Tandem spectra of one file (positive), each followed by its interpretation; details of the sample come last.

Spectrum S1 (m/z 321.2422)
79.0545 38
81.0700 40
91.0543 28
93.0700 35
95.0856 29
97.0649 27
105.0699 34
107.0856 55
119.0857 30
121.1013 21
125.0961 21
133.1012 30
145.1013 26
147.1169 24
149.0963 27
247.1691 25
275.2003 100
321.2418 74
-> Tentatively the lipid FA 18:4;O ethyl ester (C20H32O3, [M+H]+). Retention 11.4 min.
Peaks: 79.0545 C6H7+; 81.0700 C6H9+; 91.0543 C7H7+; 93.0700 C7H9+; 95.0856 C7H11+; 97.0649 C6H9O+; 105.0699 C8H9+; 107.0856 C8H11+; 119.0857 C9H11+; 121.1013 C9H13+; 125.0961 C8H13O+; 133.1012 C10H13+; 145.1013 C11H13+; 147.1169 C11H15+; 149.0963 C10H13O+; 247.1691 C16H23O2+ (C4H10O lost); 275.2003 C18H27O2+ (C2H6O lost); 321.2418 C20H33O3+ (precursor)

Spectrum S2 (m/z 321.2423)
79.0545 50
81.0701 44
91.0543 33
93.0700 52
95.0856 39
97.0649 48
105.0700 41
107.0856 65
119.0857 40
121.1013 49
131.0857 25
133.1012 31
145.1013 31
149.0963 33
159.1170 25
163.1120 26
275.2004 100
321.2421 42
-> Tentatively the lipid FA 18:4;O ethyl ester (C20H32O3, [M+H]+). Retention 11.6 min.
Peaks: 79.0545 C6H7+; 81.0701 C6H9+; 91.0543 C7H7+; 93.0700 C7H9+; 95.0856 C7H11+; 97.0649 C6H9O+; 105.0700 C8H9+; 107.0856 C8H11+; 119.0857 C9H11+; 121.1013 C9H13+; 131.0857 C10H11+; 133.1012 C10H13+; 145.1013 C11H13+; 149.0963 C10H13O+; 159.1170 C12H15+; 163.1120 C11H15O+; 275.2004 C18H27O2+ (C2H6O lost); 321.2421 C20H33O3+ (precursor)

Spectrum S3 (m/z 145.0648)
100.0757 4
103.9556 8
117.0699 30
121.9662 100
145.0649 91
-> Composition C10H9O+; not identified further. Retention 11.7 min.

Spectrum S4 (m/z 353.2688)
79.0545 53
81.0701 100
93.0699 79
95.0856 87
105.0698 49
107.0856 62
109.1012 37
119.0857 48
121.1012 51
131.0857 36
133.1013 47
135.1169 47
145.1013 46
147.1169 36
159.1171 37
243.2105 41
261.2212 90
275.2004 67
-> Tentatively the lipid MG 18:3 (C21H36O4, [M+H]+). Retention 11.7 min.
Peaks: 79.0545 C6H7+; 81.0701 C6H9+; 93.0699 C7H9+; 95.0856 C7H11+; 105.0698 C8H9+; 107.0856 C8H11+; 109.1012 C8H13+; 119.0857 C9H11+; 121.1012 C9H13+; 131.0857 C10H11+; 133.1013 C10H13+; 135.1169 C10H15+; 145.1013 C11H13+; 147.1169 C11H15+; 159.1171 C12H15+; 243.2105 C18H27+; 261.2212 C18H29O+ (C3H8O3 lost); 275.2004 C18H27O2+ (C3H10O2 lost)

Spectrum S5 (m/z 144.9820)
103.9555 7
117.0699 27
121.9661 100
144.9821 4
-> Reads as inorganic or metal-containing ion. A better scan would help confirm this. Retention 11.8 min.

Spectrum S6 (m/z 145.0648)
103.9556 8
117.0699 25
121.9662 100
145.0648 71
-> Composition C10H9O+; not identified further. Retention 11.9 min.

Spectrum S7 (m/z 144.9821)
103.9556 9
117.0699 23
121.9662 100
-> Reads as inorganic or metal-containing ion. A better scan would help confirm this. Retention 12.0 min.

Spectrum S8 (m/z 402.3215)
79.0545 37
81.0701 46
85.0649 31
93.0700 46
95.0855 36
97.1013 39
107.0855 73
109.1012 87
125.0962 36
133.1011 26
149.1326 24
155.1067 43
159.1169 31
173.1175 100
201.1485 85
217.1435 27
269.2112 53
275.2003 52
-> Best ion formula, uncertain: C22H44NO5+. Retention 12.1 min.
Peaks: 79.0545 C6H7+; 81.0701 C6H9+; 85.0649 C5H9O+; 93.0700 C7H9+; 95.0855 C7H11+; 97.1013 C7H13+; 107.0855 C8H11+; 109.1012 C8H13+; 125.0962 C8H13O+; 133.1011 C10H13+; 149.1326 C11H17+; 155.1067 C9H15O2+; 159.1169 C12H15+; 173.1175 C9H17O3+; 201.1485 C11H21O3+; 217.1435 C11H21O4+; 269.2112 C16H29O3+

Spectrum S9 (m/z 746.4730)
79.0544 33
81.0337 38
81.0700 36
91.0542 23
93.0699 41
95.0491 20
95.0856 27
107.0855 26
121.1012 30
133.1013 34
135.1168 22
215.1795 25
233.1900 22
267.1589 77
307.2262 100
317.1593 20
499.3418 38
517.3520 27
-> Formula candidates: C42H69NO8P+, score 0.12. Small ions: 135.1168 C10H15+, 133.1013 C10H13+, 121.1012 C9H13+, 107.0855 C8H11+, 95.0856 C7H11+, 95.0491 C6H7O+, 93.0699 C7H9+, 91.0542 C7H7+, 81.0700 C6H9+, 81.0337 C5H5O+, 79.0544 C6H7+. Often a marker: 91.0542 (benzyl or tropylium); isomers are possible. Retention 12.2 min.

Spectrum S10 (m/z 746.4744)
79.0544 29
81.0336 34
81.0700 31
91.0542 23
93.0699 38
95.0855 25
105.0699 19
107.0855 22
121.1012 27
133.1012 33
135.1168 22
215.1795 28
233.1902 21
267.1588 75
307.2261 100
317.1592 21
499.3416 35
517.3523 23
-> Formula candidates: C42H69NO8P+, score 0.38. Small ions: 135.1168 C10H15+, 133.1012 C10H13+, 121.1012 C9H13+, 107.0855 C8H11+, 105.0699 C8H9+, 95.0855 C7H11+, 93.0699 C7H9+, 91.0542 C7H7+, 81.0700 C6H9+, 81.0336 C5H5O+, 79.0544 C6H7+. Often a marker: 91.0542 (benzyl or tropylium); isomers are possible. Retention 12.2 min.

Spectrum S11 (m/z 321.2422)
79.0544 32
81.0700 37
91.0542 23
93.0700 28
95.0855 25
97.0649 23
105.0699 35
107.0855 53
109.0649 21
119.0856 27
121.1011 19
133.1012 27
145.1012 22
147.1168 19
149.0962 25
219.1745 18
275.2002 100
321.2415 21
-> Tentatively the lipid FA 18:4;O ethyl ester (C20H32O3, [M+H]+). Retention 12.3 min.
Peaks: 79.0544 C6H7+; 81.0700 C6H9+; 91.0542 C7H7+; 93.0700 C7H9+; 95.0855 C7H11+; 97.0649 C6H9O+; 105.0699 C8H9+; 107.0855 C8H11+; 109.0649 C7H9O+; 119.0856 C9H11+; 121.1011 C9H13+; 133.1012 C10H13+; 145.1012 C11H13+; 147.1168 C11H15+; 149.0962 C10H13O+; 219.1745 C15H23O+; 275.2002 C18H27O2+ (C2H6O lost); 321.2415 C20H33O3+ (precursor)

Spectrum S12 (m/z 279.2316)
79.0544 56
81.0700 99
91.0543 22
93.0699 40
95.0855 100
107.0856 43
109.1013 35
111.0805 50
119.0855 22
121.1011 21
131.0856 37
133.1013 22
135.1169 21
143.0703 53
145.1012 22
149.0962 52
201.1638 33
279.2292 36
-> Probably FA 18:3, C18H30O2, as [M+H]+. Retention 12.4 min.
Peaks: 79.0544 C6H7+; 81.0700 C6H9+; 91.0543 C7H7+; 93.0699 C7H9+; 95.0855 C7H11+; 107.0856 C8H11+; 109.1013 C8H13+; 111.0805 C7H11O+; 119.0855 C9H11+; 121.1011 C9H13+; 131.0856 C10H11+; 133.1013 C10H13+; 135.1169 C10H15+; 145.1012 C11H13+; 149.0962 C10H13O+; 201.1638 C15H21+ (C3H10O2 lost); 279.2292 C18H31O2+ (precursor)

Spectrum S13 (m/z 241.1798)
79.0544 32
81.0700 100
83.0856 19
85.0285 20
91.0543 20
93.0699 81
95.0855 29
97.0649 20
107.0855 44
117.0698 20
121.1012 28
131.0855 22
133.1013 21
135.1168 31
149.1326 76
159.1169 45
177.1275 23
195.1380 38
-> Tentatively the lipid FA 12:2;O ethyl ester (C14H24O3, [M+H]+). Retention 12.4 min.
Peaks: 79.0544 C6H7+; 81.0700 C6H9+; 83.0856 C6H11+; 85.0285 C4H5O2+; 91.0543 C7H7+; 93.0699 C7H9+; 95.0855 C7H11+; 97.0649 C6H9O+; 107.0855 C8H11+; 117.0698 C9H9+; 121.1012 C9H13+; 131.0855 C10H11+; 135.1168 C10H15+; 149.1326 C11H17+ (C3H8O3 lost); 159.1169 C12H15+ (C2H10O3 lost); 177.1275 C12H17O+ (C2H8O2 lost); 195.1380 C12H19O2+ (C2H6O lost)

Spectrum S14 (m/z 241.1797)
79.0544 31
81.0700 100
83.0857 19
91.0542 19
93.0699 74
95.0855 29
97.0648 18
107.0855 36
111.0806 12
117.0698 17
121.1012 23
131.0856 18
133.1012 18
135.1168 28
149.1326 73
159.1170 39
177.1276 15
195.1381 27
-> Tentatively the lipid FA 12:2;O ethyl ester (C14H24O3, [M+H]+). Retention 12.6 min.
Peaks: 79.0544 C6H7+; 81.0700 C6H9+; 83.0857 C6H11+; 91.0542 C7H7+; 93.0699 C7H9+; 95.0855 C7H11+; 97.0648 C6H9O+; 107.0855 C8H11+; 111.0806 C7H11O+; 117.0698 C9H9+; 121.1012 C9H13+; 131.0856 C10H11+; 135.1168 C10H15+; 149.1326 C11H17+ (C3H8O3 lost); 159.1170 C12H15+ (C2H10O3 lost); 177.1276 C12H17O+ (C2H8O2 lost); 195.1381 C12H19O2+ (C2H6O lost)

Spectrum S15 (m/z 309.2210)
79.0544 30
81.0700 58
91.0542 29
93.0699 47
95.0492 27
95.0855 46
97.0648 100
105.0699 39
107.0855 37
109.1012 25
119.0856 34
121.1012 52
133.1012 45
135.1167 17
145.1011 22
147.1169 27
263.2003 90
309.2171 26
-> Composition C22H29O+; not identified further. A better scan would help confirm this. Retention 12.6 min.
Peaks: 79.0544 C6H7+; 81.0700 C6H9+; 91.0542 C7H7+; 93.0699 C7H9+; 95.0492 C6H7O+; 95.0855 C7H11+; 97.0648 C6H9O+; 105.0699 C8H9+; 107.0855 C8H11+; 109.1012 C8H13+; 119.0856 C9H11+; 121.1012 C9H13+; 133.1012 C10H13+; 135.1167 C10H15+; 145.1011 C11H13+; 147.1169 C11H15+
Candidates, with the chance of each: CC(C=CC=C(C)C=CC1C(C)=CC(O)CC1(C)C)=CC=CC=O as [M+H-H2O]+, p=15%; CC(C=CC=C(C)C=CC=CC1=C(C)C=CCC1(C)C)=CC=O as [M+H]+, p=9%; 2,6,11,15-tetramethyloctadeca-2,4,6,8,10,12,14,16-octaenal, CC=CC(C)=CC=CC(C)=CC=CC=C(C)C=CC=C(C)C=O as [M+H]+, p=3%; none of these, p=73%

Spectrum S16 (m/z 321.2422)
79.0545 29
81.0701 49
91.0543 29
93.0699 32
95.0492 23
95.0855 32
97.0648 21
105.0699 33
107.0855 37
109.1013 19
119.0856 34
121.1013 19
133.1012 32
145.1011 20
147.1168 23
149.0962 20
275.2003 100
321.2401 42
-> Tentatively the lipid FA 18:4;O ethyl ester (C20H32O3, [M+H]+). Retention 12.7 min.
Peaks: 79.0545 C6H7+; 81.0701 C6H9+; 91.0543 C7H7+; 93.0699 C7H9+; 95.0492 C6H7O+; 95.0855 C7H11+; 97.0648 C6H9O+; 105.0699 C8H9+; 107.0855 C8H11+; 109.1013 C8H13+; 119.0856 C9H11+; 121.1013 C9H13+; 133.1012 C10H13+; 145.1011 C11H13+; 147.1168 C11H15+; 149.0962 C10H13O+; 275.2003 C18H27O2+ (C2H6O lost); 321.2401 C20H33O3+ (precursor)

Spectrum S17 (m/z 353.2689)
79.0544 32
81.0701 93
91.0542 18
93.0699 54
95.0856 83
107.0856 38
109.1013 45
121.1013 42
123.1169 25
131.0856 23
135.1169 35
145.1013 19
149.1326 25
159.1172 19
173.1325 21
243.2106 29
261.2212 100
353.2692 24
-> Tentatively the lipid MG 18:3 (C21H36O4, [M+H]+). Retention 12.9 min.
Peaks: 79.0544 C6H7+; 81.0701 C6H9+; 91.0542 C7H7+; 93.0699 C7H9+; 95.0856 C7H11+; 107.0856 C8H11+; 109.1013 C8H13+; 121.1013 C9H13+; 123.1169 C9H15+; 131.0856 C10H11+; 135.1169 C10H15+; 145.1013 C11H13+; 149.1326 C11H17+; 159.1172 C12H15+; 173.1325 C13H17+; 243.2106 C18H27+; 261.2212 C18H29O+ (C3H8O3 lost); 353.2692 C21H37O4+ (precursor)

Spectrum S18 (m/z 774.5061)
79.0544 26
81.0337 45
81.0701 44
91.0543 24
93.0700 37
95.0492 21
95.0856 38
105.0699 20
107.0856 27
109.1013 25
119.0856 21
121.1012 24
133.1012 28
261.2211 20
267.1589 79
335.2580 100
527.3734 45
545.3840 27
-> Small ions: 133.1012 C10H13+, 121.1012 C9H13+, 119.0856 C9H11+, 109.1013 C8H13+, 107.0856 C8H11+, 105.0699 C8H9+, 95.0856 C7H11+, 95.0492 C6H7O+, 93.0700 C7H9+, 91.0543 C7H7+, 81.0701 C6H9+, 81.0337 C5H5O+, 79.0544 C6H7+. Often a marker: 91.0543 (benzyl or tropylium); isomers are possible. Retention 12.9 min.

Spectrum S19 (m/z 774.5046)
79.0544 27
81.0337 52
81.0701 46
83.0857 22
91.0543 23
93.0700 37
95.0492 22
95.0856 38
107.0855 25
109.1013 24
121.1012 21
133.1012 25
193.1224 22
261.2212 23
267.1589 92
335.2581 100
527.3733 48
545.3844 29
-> Small ions: 133.1012 C10H13+, 121.1012 C9H13+, 109.1013 C8H13+, 107.0855 C8H11+, 95.0856 C7H11+, 95.0492 C6H7O+, 93.0700 C7H9+, 91.0543 C7H7+, 83.0857 C6H11+, 81.0701 C6H9+, 81.0337 C5H5O+, 79.0544 C6H7+. Often a marker: 91.0543 (benzyl or tropylium); isomers are possible. Retention 13.0 min.

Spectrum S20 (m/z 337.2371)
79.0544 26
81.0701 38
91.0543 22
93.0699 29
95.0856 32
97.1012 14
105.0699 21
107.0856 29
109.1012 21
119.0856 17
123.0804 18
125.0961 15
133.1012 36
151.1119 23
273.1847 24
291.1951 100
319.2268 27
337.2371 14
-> Tentatively the lipid FA 18:4;O2 ethyl ester (C20H32O4, [M+H]+). Retention 13.0 min.
Peaks: 79.0544 C6H7+; 81.0701 C6H9+; 91.0543 C7H7+; 93.0699 C7H9+; 95.0856 C7H11+; 97.1012 C7H13+; 105.0699 C8H9+; 107.0856 C8H11+; 109.1012 C8H13+; 119.0856 C9H11+; 123.0804 C8H11O+; 125.0961 C8H13O+; 133.1012 C10H13+; 151.1119 C10H15O+; 273.1847 C18H25O2+ (C2H8O2 lost); 291.1951 C18H27O3+ (C2H6O lost); 319.2268 C20H31O3+ (H2O lost); 337.2371 C20H33O4+ (precursor)

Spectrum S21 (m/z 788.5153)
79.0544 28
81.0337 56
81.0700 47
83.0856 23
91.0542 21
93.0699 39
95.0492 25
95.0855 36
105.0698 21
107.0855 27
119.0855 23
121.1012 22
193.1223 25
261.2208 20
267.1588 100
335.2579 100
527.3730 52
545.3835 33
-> Small ions: 121.1012 C9H13+, 119.0855 C9H11+, 107.0855 C8H11+, 105.0698 C8H9+, 95.0855 C7H11+, 95.0492 C6H7O+, 93.0699 C7H9+, 91.0542 C7H7+, 83.0856 C6H11+, 81.0700 C6H9+, 81.0337 C5H5O+, 79.0544 C6H7+. Often a marker: 91.0542 (benzyl or tropylium); isomers are possible. Retention 13.2 min.

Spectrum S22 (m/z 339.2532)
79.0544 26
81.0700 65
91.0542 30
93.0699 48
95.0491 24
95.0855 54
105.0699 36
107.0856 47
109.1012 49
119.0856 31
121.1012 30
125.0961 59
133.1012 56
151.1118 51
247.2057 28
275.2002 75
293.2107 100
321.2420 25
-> Tentatively the lipid FA 18:3;O2 ethyl ester (C20H34O4, [M+H]+). Retention 13.3 min.
Peaks: 79.0544 C6H7+; 81.0700 C6H9+; 91.0542 C7H7+; 93.0699 C7H9+; 95.0491 C6H7O+; 95.0855 C7H11+; 105.0699 C8H9+; 107.0856 C8H11+; 109.1012 C8H13+; 119.0856 C9H11+; 121.1012 C9H13+; 125.0961 C8H13O+; 133.1012 C10H13+; 151.1118 C10H15O+; 247.2057 C17H27O+ (C3H8O3 lost); 275.2002 C18H27O2+ (C2H8O2 lost); 293.2107 C18H29O3+ (C2H6O lost); 321.2420 C20H33O3+ (H2O lost)

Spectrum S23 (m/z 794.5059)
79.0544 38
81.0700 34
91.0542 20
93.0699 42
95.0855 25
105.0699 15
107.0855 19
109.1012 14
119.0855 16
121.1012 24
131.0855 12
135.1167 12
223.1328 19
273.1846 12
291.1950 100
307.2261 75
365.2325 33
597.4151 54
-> Likely formula C43H68O12 ([M+NH4]+, ion C43H72NO12+). Retention 13.6 min.
Peaks: 79.0544 C6H7+; 81.0700 C6H9+; 91.0542 C7H7+; 93.0699 C7H9+; 95.0855 C7H11+; 105.0699 C8H9+; 107.0855 C8H11+; 109.1012 C8H13+; 119.0855 C9H11+; 121.1012 C9H13+; 131.0855 C10H11+; 135.1167 C10H15+; 223.1328 C13H19O3+; 273.1846 C18H25O2+; 291.1950 C18H27O3+; 307.2261 C19H31O3+; 365.2325 C21H33O5+; 597.4151 C37H57O6+

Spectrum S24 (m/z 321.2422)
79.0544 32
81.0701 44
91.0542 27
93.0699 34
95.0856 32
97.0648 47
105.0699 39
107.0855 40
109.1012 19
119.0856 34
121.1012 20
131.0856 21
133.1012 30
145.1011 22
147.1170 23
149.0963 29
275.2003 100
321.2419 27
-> Tentatively the lipid FA 18:4;O ethyl ester (C20H32O3, [M+H]+). Retention 13.7 min.
Peaks: 79.0544 C6H7+; 81.0701 C6H9+; 91.0542 C7H7+; 93.0699 C7H9+; 95.0856 C7H11+; 97.0648 C6H9O+; 105.0699 C8H9+; 107.0855 C8H11+; 109.1012 C8H13+; 119.0856 C9H11+; 121.1012 C9H13+; 131.0856 C10H11+; 133.1012 C10H13+; 145.1011 C11H13+; 147.1170 C11H15+; 149.0963 C10H13O+; 275.2003 C18H27O2+ (C2H6O lost); 321.2419 C20H33O3+ (precursor)

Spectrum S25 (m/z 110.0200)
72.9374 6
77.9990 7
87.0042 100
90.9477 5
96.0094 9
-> Likely magnesium adduct ion: MgC2H4N3O+. Retention 13.8 min.

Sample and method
Sample origin: Solanum lycopersicum
Instrument: Q Exactive
Material: Leaves
Extract: methanol-water (1:1)
Method: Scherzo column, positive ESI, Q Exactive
Project: Tomato Endophyte Positive Mode
MassIVE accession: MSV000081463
